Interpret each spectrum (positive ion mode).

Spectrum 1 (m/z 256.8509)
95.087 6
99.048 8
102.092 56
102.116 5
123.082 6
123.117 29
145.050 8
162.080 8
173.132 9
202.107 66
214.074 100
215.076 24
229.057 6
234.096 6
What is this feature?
Unassigned. RT 3.0 min.

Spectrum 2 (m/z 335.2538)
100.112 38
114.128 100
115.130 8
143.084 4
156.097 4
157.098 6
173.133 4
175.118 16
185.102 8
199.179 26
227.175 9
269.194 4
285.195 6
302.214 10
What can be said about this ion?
By mass alone: 114.128 C7H16N+, 100.112 C6H14N+. RT 3.4 min.

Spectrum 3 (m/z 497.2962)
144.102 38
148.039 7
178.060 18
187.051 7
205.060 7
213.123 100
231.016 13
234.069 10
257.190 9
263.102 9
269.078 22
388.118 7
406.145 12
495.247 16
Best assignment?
Likely formula C24H40N4O7 ([M+H]+, ion C24H41N4O7+). This scan alone may not settle the call. Confidence 0.77. RT 3.0 min.
Peaks: 144.102: C7H14NO2+; 148.039: C8H6NO2+; 187.051: C10H7N2O2+; 213.123: C10H17N2O3+; 234.069: C16H10O2+•; 257.190: C18H25O+; 263.102: C13H15N2O4+; 269.078: C11H13N2O6+

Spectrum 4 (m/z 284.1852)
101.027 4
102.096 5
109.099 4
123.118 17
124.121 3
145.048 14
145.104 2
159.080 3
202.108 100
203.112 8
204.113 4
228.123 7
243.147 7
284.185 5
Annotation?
Best ion formula, uncertain: C15H26NO4+. This scan alone may not settle the call. Confidence 0.82. RT 3.0 min.
Peaks: 123.118: C9H15+; 202.108: C9H16NO4+; 228.123: C11H18NO4+; 284.185: C15H26NO4+ precursor

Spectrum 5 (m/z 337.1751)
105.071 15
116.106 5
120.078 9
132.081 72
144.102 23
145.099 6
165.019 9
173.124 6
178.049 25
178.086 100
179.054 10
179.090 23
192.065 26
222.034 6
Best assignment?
Best ion formula, uncertain: C17H25N2O5+. This scan alone may not settle the call. Confidence 0.73. RT 2.9 min.
Structure candidates for C17H24N2O5 [M+H]+, most likely first: 0.27 CC(C)CC(NC(=O)C(Cc1ccccc1)NCC(=O)O)C(=O)O; 0.73 not listed
Peaks: 132.081: C9H10N+; 144.102: C7H14NO2+; 165.019: C8H5O4+; 178.086: C10H12NO2+

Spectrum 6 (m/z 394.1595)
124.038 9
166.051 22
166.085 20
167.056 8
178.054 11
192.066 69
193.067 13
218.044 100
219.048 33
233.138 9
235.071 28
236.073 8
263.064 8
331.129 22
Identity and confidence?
No confident match or formula. RT 3.0 min.

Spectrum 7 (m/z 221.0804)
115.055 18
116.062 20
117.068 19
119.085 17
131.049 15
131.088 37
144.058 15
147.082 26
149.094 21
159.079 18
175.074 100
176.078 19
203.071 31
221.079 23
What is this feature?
Composition C12H13O4+; not identified further. RT 3.2 min.

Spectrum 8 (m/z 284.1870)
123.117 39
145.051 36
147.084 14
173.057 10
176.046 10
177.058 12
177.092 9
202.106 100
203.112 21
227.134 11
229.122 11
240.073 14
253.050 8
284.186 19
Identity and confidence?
By mass alone: 123.117 C9H15+. RT 3.7 min.

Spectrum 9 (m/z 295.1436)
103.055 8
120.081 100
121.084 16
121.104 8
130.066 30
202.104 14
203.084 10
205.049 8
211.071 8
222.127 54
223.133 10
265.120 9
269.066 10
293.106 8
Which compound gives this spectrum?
Likely formula C18H18N2O2 ([M+H]+, ion C18H19N2O2+). Confidence 0.81. RT 3.9 min.
Peaks: 103.055: C8H7+; 120.081: C8H10N+; 130.066: C9H8N+; 222.127: C16H16N+

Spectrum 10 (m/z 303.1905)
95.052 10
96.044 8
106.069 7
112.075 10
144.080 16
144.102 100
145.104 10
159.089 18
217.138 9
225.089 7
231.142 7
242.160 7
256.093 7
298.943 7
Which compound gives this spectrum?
Best ion formula, uncertain: C14H27N2O5+. Confidence 0.59. RT 2.7 min.
Peaks: 96.044: C5H6NO+; 112.075: C6H10NO+; 144.080: C10H10N+; 144.102: C7H14NO2+

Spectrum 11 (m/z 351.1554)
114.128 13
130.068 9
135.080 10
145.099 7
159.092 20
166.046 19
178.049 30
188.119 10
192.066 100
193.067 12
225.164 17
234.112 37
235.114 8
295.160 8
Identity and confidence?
Best ion formula, uncertain: C17H23N2O6+. Confidence 0.57. RT 3.3 min.
Peaks: 114.128: C7H16N+; 135.080: C9H11O+; 159.092: C10H11N2+; 192.066: C10H10NO3+; 234.112: C13H16NO3+

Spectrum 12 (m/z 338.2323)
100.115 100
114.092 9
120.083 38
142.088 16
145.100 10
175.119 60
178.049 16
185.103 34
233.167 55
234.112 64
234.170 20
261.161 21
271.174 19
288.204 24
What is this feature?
By mass alone: 114.092 C6H12NO+. RT 3.3 min.

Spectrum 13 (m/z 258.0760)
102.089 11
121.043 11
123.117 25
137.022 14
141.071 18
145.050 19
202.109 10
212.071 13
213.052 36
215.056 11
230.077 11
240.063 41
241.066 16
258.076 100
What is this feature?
Composition C14H12NO4+; not identified further. This scan alone may not settle the call. RT 3.3 min.

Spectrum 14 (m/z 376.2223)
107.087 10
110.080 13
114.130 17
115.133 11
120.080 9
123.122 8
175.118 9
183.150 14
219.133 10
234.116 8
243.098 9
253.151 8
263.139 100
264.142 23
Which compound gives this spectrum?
Best ion formula, uncertain: C20H30N3O4+. Confidence 0.85. RT 3.3 min.
Structure candidates for C20H29N3O4 [M+H]+, most likely first: 0.19 Ile-Pro-Phe, CCC(C)C(N)C(=O)N1CCCC1C(=O)NC(Cc1ccccc1)C(=O)O; 0.18 Leu-Pro-Phe, CC(C)CC(N)C(=O)N1CCCC1C(=O)NC(Cc1ccccc1)C(=O)O; 0.06 Ile-Phe-Pro, CCC(C)C(N)C(=O)NC(Cc1ccccc1)C(=O)N1CCCC1C(=O)O; 0.05 Leu-Phe-Pro, CC(C)CC(N)C(=O)NC(Cc1ccccc1)C(=O)N1CCCC1C(=O)O; 0.52 not listed
Peaks: 183.150: C10H19N2O+; 263.139: C14H19N2O3+

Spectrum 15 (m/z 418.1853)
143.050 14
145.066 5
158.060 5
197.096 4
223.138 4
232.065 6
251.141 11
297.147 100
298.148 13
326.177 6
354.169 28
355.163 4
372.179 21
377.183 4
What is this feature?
Likely formula C22H27NO7 ([M+H]+, ion C22H28NO7+). Confidence 0.90. RT 3.9 min.
Peaks: 143.050: C10H7O+; 158.060: C10H8NO+; 197.096: C14H13O+; 297.147: C19H21O3+; 326.177: C20H24NO3+; 372.179: C21H26NO5+

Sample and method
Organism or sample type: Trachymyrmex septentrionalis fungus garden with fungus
MS platform: maXis
Run details: method: C18 reverse phase, ESI positive, maXis Q-TOF; extract: dichloromethane-methanol 2:1; material: fungus garden; strain: JKS1884
Project: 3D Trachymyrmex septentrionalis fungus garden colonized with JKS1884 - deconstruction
